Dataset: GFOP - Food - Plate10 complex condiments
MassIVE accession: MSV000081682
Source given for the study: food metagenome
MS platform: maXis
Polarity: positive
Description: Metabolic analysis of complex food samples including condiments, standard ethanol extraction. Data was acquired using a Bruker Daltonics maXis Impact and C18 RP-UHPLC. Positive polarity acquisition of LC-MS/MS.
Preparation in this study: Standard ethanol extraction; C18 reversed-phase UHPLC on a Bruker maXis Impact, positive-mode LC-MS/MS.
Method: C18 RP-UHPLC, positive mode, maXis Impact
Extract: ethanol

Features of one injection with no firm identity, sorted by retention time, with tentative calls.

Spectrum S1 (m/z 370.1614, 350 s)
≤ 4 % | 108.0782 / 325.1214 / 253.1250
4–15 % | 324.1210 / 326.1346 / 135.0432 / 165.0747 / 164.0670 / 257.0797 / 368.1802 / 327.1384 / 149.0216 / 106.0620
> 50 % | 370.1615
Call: Peaks explained: 326.1346 C17H21NNaO4+, 257.0797 C15H13O4+, 165.0747 C6H13O5+, 164.0670 C7H11NNaO2+, 108.0782 C5H11NNa+, 106.0620 C5H9NNa+. Ion formula probably C19H25NNaO5+.

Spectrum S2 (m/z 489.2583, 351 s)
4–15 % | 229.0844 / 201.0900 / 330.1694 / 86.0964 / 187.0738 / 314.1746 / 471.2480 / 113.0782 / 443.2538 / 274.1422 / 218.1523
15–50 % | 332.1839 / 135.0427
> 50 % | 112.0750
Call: Fragment formulas: 332.1839 C19H26NO4+, 112.0750 C6H10NO+. Ion formula probably C26H37N2O7+.

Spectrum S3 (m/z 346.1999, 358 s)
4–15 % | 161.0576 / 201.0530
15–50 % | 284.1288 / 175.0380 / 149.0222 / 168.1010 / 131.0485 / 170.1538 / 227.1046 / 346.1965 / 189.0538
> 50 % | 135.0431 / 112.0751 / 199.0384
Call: Peaks explained: 175.0380 C10H7O3+, 170.1538 C10H20NO+, 168.1010 C9H14NO2+, 149.0222 C8H5O3+, 131.0485 C9H7O+, 112.0751 C6H10NO+. Ion formula probably C20H28NO4+.

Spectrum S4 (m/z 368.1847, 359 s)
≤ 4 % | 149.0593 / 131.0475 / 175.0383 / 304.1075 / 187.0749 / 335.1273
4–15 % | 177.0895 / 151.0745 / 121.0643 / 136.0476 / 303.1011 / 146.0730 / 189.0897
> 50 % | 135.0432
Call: Fragments: 177.0895 C11H13O2+, 151.0745 C9H11O2+, 121.0643 C8H9O+. Ion formula probably C22H26NO4+.

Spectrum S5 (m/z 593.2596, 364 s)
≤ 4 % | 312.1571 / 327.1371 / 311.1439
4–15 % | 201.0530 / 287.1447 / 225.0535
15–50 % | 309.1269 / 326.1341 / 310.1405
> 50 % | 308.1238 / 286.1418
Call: Main product ions: 326.1341 C17H21NNaO4+, 308.1238 C17H19NNaO3+, 286.1418 C17H20NO3+. Ion formula probably C34H38N2NaO6+. Class: Benzodioxoles.

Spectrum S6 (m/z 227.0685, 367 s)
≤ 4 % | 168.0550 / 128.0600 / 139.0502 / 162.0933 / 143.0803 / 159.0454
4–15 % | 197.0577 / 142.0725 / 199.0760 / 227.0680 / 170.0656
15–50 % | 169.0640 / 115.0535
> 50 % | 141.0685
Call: Losses from the precursor: CH2O to 197.0577, C3H2O3 to 141.0685. Ion formula probably C14H11O3+. The call may need more than this one scan.
Ranked candidates: O=C1C=CCC(C=Cc2ccc3c(c2)OCO3)O1 as [M+H-H2O]+, p=5% | 3-(1,3-benzodioxol-5-yl)benzaldehyde, O=Cc1cccc(-c2ccc3c(c2)OCO3)c1 as [M+H]+, p=3% | 6-phenyl-1,3-benzodioxole-5-carbaldehyde, O=Cc1cc2c(cc1-c1ccccc1)OCO2 as [M+H]+, p=3% | none of these, p=89%

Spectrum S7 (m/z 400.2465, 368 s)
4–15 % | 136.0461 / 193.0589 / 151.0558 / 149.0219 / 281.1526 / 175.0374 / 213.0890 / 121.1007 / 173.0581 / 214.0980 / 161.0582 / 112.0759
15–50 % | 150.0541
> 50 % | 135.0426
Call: Peaks explained: 281.1526 C19H21O2+, 175.0374 C10H7O3+, 150.0541 C8H8NO2+, 149.0219 C8H5O3+. Ion formula probably C24H34NO4+.

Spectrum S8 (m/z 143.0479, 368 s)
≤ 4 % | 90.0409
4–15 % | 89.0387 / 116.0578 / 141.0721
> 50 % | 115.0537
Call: Losses from the precursor: CO to 115.0537. By mass alone: 115.0537 C9H7+, 89.0387 C7H5+.

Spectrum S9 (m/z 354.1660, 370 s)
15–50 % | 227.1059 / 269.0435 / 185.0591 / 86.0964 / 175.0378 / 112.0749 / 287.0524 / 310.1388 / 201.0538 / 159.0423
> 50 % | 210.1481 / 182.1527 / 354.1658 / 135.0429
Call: Fragment formulas: 227.1059 C15H15O2+, 210.1481 C12H20NO2+, 182.1527 C11H20NO+. Ion formula probably C19H25NNaO4+.
Ranked candidates for C19H25NO4 [M+Na]+: CCCOC(=O)C1C(OC(=O)c2ccccc2)CC2CCC1N2C, p=19% | CC(C)OC(=O)C1C(OC(=O)c2ccccc2)CC2CCC1N2C, p=5% | none of these, p=76%

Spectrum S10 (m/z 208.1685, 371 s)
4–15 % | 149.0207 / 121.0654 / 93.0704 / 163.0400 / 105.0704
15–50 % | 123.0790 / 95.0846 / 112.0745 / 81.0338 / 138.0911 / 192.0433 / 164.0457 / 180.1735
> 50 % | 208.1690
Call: Losses from the precursor: CO to 180.1735. Ion formula probably C13H22NO+. The call may need more than this one scan.

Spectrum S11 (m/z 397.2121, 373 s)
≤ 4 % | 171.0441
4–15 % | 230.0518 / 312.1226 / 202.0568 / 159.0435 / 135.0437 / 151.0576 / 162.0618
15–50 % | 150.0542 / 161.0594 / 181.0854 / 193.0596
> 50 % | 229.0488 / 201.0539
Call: Candidate ion formulas, none certain: C23H29N2O4+ 0.14.

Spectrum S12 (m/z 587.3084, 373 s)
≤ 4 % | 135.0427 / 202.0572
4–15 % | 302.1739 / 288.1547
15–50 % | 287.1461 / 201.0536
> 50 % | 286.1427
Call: Assigned ions: 302.1739 C18H24NO3+, 286.1427 C17H20NO3+, 201.0536 C12H9O3+. Ion formula probably C35H43N2O6+.

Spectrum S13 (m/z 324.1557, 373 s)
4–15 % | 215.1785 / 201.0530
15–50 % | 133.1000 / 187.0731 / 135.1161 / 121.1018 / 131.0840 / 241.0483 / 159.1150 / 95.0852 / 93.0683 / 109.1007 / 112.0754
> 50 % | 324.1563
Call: By mass alone: 135.1161 C10H15+, 133.1000 C10H13+, 95.0852 C7H11+.

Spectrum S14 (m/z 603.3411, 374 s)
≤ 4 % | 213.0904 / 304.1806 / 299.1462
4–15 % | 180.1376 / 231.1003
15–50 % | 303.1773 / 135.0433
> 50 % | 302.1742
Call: The ion at 302.1742 would be the monomer if this is a proton-bound dimer. Candidate ion formulas, none certain: C36H47N2O6+ 0.13.

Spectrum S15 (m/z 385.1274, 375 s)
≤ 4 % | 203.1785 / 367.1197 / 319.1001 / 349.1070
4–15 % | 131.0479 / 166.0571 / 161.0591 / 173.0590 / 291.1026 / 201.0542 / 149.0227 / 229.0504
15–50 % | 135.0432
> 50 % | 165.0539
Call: Peaks explained: 165.0539 C9H9O3+, 161.0591 C10H9O2+, 131.0479 C9H7O+. [M+H]+ of C21H20O7; best candidate, uncertain: COc1cc(CC2C(=O)OCC2Cc2ccc3c(c2)OCO3)cc2c1OCO2. Class: Furanoid lignans.
Ranked candidates for C21H20O7 [M+H]+: COc1cc(CC2C(=O)OCC2Cc2ccc3c(c2)OCO3)cc2c1OCO2, p=61% | none of these, p=39%

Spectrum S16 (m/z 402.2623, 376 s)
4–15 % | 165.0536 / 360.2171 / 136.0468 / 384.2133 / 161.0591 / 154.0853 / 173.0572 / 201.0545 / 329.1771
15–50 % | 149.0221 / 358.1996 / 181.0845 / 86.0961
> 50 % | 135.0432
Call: Main product ions: 358.1996 C21H28NO4+, 149.0221 C8H5O3+. C24H36NO4+; most likely C24H35NO4 as [M+H]+. No structure assigned.

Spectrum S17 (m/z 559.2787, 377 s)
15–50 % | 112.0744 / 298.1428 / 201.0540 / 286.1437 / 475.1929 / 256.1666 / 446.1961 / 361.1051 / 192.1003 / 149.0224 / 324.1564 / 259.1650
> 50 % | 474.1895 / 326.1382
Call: Candidate ion formulas, none certain: C33H39N2O6+ 0.11.

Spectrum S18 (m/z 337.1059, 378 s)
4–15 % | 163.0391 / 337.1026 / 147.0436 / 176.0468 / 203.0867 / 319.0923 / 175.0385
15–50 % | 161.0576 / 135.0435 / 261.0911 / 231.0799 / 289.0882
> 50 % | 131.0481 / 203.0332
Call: Assigned ions: 261.0911 C18H13O2+, 203.0332 C11H7O4+, 131.0481 C9H7O+. [M+H-H2O]+ of C20H18O6; best candidate, uncertain: Hinokinin, O=C1OCC(Cc2ccc3c(c2)OCO3)C1Cc1ccc2c(c1)OCO2. Class: Furanoid lignans.
Ranked candidates for C20H18O6 [M+H-H2O]+: Hinokinin, O=C1OCC(Cc2ccc3c(c2)OCO3)C1Cc1ccc2c(c1)OCO2, p=60% | none of these, p=40%

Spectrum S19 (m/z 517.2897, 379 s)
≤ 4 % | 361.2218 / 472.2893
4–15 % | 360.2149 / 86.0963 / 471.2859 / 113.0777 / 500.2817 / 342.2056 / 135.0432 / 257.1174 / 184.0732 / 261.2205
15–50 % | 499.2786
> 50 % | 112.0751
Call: Losses from the precursor: H2O to 499.2786. Candidate ion formulas, none certain: C28H41N2O7+ 0.88. The first would be C28H40N2O7 as [M+H]+. If C28H41N2O7+: peaks explained: 499.2786 C28H39N2O6+, 360.2149 C21H30NO4+, 112.0751 C6H10NO+, 86.0963 C5H12N+.

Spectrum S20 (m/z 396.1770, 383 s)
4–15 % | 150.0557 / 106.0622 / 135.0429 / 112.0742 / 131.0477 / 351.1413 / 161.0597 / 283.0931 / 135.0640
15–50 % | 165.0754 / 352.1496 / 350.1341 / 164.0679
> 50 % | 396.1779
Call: Losses from the precursor: C2H6O to 350.1341.

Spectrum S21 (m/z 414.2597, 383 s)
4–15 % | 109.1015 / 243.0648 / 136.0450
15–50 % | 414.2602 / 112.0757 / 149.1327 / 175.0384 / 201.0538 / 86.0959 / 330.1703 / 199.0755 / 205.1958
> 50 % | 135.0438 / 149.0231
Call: By mass alone: 149.1327 C11H17+, 112.0757 C6H10NO+, 86.0959 C5H12N+. Commonly read as 86.0959 (leucine or isoleucine immonium), though other structures fit. Candidate ion formulas, none certain: C18H41NO7P+ 0.15.

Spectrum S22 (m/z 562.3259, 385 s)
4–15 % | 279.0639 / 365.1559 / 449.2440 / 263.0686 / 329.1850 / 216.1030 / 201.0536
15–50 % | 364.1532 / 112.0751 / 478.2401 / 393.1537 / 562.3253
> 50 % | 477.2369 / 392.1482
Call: Candidate ion formulas, none certain: C33H44N3O5+ 0.18.

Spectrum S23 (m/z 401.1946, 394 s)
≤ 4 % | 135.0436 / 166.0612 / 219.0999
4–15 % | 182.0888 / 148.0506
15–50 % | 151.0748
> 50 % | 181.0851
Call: C23H29O6+; most likely C23H28O6 as [M+H]+. No structure assigned.

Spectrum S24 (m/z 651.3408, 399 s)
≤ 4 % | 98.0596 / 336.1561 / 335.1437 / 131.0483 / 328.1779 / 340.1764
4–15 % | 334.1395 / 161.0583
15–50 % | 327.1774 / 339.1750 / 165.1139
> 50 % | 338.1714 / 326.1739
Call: [2M+H]+ of C20H23NO3; best candidate, uncertain: O=C(C=CC=CCCC=Cc1ccc2c(c1)OCO2)N1CCCC1. Class: Benzodioxoles. This ion alone may not settle the call.

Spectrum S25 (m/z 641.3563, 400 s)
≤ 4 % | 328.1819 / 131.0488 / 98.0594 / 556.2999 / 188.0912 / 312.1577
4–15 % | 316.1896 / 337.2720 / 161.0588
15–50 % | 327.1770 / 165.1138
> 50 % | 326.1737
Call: Candidate ion formulas, none certain: C31H53N4O8S+ 0.10.

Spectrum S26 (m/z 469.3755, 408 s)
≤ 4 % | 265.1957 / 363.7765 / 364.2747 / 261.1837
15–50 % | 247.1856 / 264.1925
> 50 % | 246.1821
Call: Main product ions: 264.1925 C14H27NNaO2+, 246.1821 C14H25NNaO+. Ion formula probably C28H50N2NaO2+.

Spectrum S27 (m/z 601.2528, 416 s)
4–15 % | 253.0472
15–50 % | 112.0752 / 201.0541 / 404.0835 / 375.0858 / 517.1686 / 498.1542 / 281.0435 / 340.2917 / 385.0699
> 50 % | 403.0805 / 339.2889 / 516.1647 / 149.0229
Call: By mass alone: 112.0752 C6H10NO+.

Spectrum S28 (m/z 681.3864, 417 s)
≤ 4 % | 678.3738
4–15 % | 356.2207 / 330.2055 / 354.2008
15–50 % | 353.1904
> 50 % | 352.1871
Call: Ion formula probably C40H54N2NaO6+. This ion alone may not settle the call.

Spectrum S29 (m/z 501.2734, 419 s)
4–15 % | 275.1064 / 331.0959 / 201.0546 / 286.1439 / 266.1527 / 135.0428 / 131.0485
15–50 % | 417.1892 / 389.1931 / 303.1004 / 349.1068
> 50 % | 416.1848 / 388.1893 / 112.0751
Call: Candidate ion formulas, none certain: C31H37N2O4+ 0.36.
